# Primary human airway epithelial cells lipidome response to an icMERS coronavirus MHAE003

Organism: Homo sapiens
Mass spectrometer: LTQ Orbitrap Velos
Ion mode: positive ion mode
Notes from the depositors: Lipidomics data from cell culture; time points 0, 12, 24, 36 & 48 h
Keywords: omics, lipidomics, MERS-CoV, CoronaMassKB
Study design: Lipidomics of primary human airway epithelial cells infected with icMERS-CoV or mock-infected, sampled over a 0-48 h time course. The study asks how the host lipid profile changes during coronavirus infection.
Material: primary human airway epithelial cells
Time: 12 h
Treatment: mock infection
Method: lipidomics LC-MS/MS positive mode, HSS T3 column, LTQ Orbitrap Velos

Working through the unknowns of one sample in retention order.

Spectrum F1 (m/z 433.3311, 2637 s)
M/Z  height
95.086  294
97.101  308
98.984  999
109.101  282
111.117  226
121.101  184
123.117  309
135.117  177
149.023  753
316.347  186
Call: Best ion formula, uncertain: C27H45O4+.
Peak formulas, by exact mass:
- 95.086 C7H11+
- 97.101 C7H13+
- 109.101 C8H13+
- 111.117 C8H15+
- 121.101 C9H13+
- 123.117 C9H15+
- 135.117 C10H15+
- 149.023 C8H5O3+

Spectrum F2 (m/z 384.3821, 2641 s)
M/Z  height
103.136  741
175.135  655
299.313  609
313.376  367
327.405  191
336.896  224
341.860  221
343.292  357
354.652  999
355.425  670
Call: Best ion formula, uncertain: C24H50NO2+. Much of the strong signal is not assigned to this ion.

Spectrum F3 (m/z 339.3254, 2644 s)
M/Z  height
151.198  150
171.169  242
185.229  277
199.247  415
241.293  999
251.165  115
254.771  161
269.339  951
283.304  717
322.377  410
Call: Best ion formula, uncertain: C22H43O2+. Much of the strong signal is not assigned to this ion.

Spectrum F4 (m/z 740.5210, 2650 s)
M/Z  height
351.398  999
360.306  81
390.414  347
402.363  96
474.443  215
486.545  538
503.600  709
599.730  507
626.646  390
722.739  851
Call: Best ion formula, uncertain: C41H75NO8P+. Much of the strong signal is not assigned to this ion.

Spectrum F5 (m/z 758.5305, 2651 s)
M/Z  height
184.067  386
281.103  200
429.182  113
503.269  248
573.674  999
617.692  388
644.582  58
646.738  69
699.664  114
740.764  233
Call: Best ion formula, uncertain: C41H77NO9P+. This ion alone may not settle the call. Much of the strong signal is not assigned to this ion.

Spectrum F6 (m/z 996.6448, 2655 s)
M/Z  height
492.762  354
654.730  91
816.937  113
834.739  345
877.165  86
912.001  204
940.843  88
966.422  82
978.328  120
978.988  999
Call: Best ion formula, uncertain: C50H94NO18+. This ion alone may not settle the call. Much of the strong signal is not assigned to this ion.

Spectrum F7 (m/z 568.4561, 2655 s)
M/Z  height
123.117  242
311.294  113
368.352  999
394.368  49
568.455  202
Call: C33H62NO6+; most likely C33H61NO6 as [M+H]+. No structure assigned.
Ranked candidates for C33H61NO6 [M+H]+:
- CCCCCCCCCCCCCCCCCC(=O)OCCN1C(C)(C)CC(OC(=O)CCC(=O)O)CC1(C)C (in silico) (21%)
- other (79%)
Peak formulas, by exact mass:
- 123.117 C9H15+
- 311.294 C20H39O2+
- 368.352 C23H46NO2+
- 394.368 C25H48NO2+
- 568.455 precursor

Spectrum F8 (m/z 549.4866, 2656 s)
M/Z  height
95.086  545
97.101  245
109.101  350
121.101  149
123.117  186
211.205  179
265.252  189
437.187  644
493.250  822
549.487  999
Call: Best ion formula, uncertain: C35H65O4+.
Peak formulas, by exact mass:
- 95.086 C7H11+
- 97.101 C7H13+
- 109.101 C8H13+
- 121.101 C9H13+
- 123.117 C9H15+
- 211.205 C14H27O+
- 265.252 C18H33O+
- 549.487 precursor

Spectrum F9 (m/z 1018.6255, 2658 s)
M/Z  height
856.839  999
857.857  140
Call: Best ion formula, uncertain: C50H93NNaO18+. A better scan would help confirm this.

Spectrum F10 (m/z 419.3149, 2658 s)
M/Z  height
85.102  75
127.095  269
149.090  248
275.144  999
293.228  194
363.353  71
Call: Ion formula C26H43O4+; adduct and structure open. A better scan would help confirm this. Much of the strong signal is not assigned to this ion.

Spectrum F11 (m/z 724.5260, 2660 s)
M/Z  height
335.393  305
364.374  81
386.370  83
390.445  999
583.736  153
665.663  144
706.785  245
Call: Best ion formula, uncertain: C41H75NO7P+. Much of the strong signal is not assigned to this ion.

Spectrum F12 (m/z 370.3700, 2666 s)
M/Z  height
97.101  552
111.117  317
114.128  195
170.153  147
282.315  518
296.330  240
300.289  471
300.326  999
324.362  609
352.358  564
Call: Small ions: 114.128 C7H16N+, 111.117 C8H15+, 97.101 C7H13+. No confident formula. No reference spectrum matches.

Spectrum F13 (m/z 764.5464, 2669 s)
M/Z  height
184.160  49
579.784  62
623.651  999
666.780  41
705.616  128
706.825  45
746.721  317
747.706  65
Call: Best ion formula, uncertain: C40H79NO10P+. A better scan would help confirm this. Much of the strong signal is not assigned to this ion.

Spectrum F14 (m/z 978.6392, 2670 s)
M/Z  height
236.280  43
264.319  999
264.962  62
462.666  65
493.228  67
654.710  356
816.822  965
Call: Ion formula C50H92NO17+; adduct and structure open. A better scan would help confirm this. Much of the strong signal is not assigned to this ion.

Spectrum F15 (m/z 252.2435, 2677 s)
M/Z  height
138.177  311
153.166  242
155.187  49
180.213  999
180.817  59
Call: Ion formula C15H30N3+; adduct and structure open. A better scan would help confirm this. Much of the strong signal is not assigned to this ion.

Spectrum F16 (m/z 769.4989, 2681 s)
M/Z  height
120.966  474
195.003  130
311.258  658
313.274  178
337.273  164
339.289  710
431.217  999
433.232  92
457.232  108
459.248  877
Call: Best ion formula, uncertain: C40H75NaO10P+. Likely class: Glycerophospholipids.
Peak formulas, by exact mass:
- 195.003 C3H9NaO6P+
- 311.258 C19H35O3+
- 313.274 C19H37O3+
- 339.289 C21H39O3+

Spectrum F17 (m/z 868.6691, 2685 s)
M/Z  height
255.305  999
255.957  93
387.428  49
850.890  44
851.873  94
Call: C46H94NO13+; most likely C46H90O13 as [M+NH4]+. No structure assigned. Likely class: Glycerolipids. A better scan would help confirm this.
Ranked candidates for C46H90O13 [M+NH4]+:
- CCCCCCCCCCCCCC(=O)OCCOCCOCCOCCOCCOCCOCCOCCOCCOCCOC(=O)CCCCCCCCCCC (in silico) (18%)
- other (82%)
Peak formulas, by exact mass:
- 255.305 C18H39+

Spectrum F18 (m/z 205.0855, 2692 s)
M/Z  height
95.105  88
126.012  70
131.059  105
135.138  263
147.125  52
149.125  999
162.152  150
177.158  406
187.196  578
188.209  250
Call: Best ion formula, uncertain: C12H13O3+. A better scan would help confirm this. Much of the strong signal is not assigned to this ion.

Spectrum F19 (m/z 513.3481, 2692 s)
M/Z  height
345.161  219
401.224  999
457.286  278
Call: Best ion formula, uncertain: C32H50O3P+.
Ranked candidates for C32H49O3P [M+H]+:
- CC(C)COp1oc2c(C(C)(C)C)cc(C(C)(C)C)cc2c2cc(C(C)(C)C)cc(C(C)(C)C)c2o1 (12%)
- CCCCOp1oc2c(C(C)(C)C)cc(C(C)(C)C)cc2c2cc(C(C)(C)C)cc(C(C)(C)C)c2o1 (in silico) (8%)
- CC(C)COp1oc2c(CC(C)C)cc(CC(C)C)cc2c2cc(CC(C)C)cc(CC(C)C)c2o1 (4%)
- other (76%)
Peak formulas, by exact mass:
- 345.161 C20H26O3P+
- 401.224 C24H34O3P+
- 457.286 C28H42O3P+

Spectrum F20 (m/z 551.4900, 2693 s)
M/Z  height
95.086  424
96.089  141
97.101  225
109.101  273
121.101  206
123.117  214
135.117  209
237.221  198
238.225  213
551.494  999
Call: Small ions: 135.117 C10H15+, 123.117 C9H15+, 121.101 C9H13+, 109.101 C8H13+, 97.101 C7H13+, 95.086 C7H11+. No confident formula. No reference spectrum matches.

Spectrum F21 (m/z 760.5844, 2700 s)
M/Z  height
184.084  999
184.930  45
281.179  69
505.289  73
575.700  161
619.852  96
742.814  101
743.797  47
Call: Ion formula C42H83NO8P+; adduct and structure open. A better scan would help confirm this.

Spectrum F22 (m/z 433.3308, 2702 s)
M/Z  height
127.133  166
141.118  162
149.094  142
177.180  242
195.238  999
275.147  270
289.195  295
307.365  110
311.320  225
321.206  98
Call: Best ion formula, uncertain: C27H45O4+. Much of the strong signal is not assigned to this ion.

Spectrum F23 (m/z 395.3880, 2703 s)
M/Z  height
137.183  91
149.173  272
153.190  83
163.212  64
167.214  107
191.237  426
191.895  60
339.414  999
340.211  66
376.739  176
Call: Ion formula C26H51O2+; adduct and structure open. A better scan would help confirm this. Much of the strong signal is not assigned to this ion.

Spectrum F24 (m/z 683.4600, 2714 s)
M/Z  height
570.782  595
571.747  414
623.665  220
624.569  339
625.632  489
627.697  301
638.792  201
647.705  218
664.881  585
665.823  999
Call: Best ion formula, uncertain: C40H63N2O7+. This ion alone may not settle the call. Much of the strong signal is not assigned to this ion.

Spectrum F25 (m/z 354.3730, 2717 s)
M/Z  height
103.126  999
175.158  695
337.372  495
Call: Best ion formula, uncertain: C23H48NO+. A better scan would help confirm this. Much of the strong signal is not assigned to this ion.

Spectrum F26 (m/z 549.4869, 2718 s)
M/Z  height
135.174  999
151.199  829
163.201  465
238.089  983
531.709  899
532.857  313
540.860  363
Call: Ion formula C35H65O4+; adduct and structure open. A better scan would help confirm this.

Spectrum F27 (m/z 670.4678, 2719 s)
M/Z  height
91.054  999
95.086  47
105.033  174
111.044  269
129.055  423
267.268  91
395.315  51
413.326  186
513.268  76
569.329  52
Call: Small ions: 91.054 C7H7+. Commonly read as 91.054 (benzyl or tropylium), though other structures fit. Ranked ion formulas (unconfirmed): C40H64NO7+ (score 0.44, explains 88%). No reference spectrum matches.

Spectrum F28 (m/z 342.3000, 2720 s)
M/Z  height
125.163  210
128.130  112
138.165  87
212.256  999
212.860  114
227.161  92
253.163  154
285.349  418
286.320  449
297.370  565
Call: Ion formula C20H40NO3+; adduct and structure open. A better scan would help confirm this. Much of the strong signal is not assigned to this ion.

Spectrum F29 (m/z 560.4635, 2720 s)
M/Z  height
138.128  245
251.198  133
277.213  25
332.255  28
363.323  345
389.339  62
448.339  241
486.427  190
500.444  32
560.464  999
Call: Best ion formula, uncertain: C33H63NNaO4+.
Ranked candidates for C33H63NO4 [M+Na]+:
- CCCCCCCCCCCCCCCCCCCCCC(=O)OC1CC(C)(C)N(OC(C)=O)C(C)(C)C1 (in silico) (14%)
- other (86%)
Peak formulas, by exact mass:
- 138.128 C9H16N+
- 251.198 C14H28NaO2+
- 277.213 C16H30NaO2+
- 332.255 C19H35NNaO2+
- 363.323 C22H44NaO2+
- 448.339 C25H47NNaO4+
- 500.444 C31H59NNaO2+
- 560.464 precursor

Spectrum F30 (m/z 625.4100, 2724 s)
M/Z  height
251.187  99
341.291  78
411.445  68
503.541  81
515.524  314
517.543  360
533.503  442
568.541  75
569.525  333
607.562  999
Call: Best ion formula, uncertain: C38H57O7+. This ion alone may not settle the call. Much of the strong signal is not assigned to this ion.

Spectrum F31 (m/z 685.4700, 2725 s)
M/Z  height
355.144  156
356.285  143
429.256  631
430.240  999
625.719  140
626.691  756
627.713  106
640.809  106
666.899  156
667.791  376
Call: Likely siloxane background ion. A better scan would help confirm this.

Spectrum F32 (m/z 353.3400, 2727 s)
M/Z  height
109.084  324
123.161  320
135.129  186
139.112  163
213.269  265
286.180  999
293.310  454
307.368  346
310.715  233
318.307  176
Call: Ion formula C23H45O2+; adduct and structure open. A better scan would help confirm this. Much of the strong signal is not assigned to this ion.

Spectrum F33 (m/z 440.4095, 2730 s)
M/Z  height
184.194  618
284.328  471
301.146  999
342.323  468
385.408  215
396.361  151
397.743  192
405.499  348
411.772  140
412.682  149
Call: Best ion formula, uncertain: C27H54NO3+. Much of the strong signal is not assigned to this ion.

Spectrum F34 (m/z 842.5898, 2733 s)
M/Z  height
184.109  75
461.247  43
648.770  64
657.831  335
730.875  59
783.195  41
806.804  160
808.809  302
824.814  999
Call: Best ion formula, uncertain: C46H85NO10P+. A better scan would help confirm this. Much of the strong signal is not assigned to this ion.
